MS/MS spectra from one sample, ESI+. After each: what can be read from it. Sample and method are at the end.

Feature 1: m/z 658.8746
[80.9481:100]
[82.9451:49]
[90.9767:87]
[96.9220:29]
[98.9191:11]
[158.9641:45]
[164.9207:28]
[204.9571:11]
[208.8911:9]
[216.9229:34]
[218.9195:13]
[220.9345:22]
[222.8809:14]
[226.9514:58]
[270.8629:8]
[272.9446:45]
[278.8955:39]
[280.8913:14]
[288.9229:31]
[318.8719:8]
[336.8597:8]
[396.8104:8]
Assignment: Reads as inorganic or metal-containing ion. Estimated probability 0.65. Eluted at 0.6 min.

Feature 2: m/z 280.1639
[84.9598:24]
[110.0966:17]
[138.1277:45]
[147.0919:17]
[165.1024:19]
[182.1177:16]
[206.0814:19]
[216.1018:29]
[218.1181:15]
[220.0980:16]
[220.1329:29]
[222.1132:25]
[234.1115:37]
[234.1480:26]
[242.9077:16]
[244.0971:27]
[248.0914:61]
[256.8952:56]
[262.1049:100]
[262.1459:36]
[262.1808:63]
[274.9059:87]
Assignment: By mass alone: 165.1024 C9H13N2O+, 147.0919 C9H11N2+, 138.1277 C9H16N+, 110.0966 C7H12N+. No confident formula. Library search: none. Eluted at 0.8 min.

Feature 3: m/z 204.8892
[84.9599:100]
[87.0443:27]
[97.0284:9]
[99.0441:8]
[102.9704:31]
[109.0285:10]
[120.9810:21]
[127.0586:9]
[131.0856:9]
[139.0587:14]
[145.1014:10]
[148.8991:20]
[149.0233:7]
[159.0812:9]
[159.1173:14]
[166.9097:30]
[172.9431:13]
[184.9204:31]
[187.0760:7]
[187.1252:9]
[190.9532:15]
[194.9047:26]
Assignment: No confident formula. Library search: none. Eluted at 0.8 min.

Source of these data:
Source given for the study: environmental samples
Mass spectrometer: Q Exactive
Study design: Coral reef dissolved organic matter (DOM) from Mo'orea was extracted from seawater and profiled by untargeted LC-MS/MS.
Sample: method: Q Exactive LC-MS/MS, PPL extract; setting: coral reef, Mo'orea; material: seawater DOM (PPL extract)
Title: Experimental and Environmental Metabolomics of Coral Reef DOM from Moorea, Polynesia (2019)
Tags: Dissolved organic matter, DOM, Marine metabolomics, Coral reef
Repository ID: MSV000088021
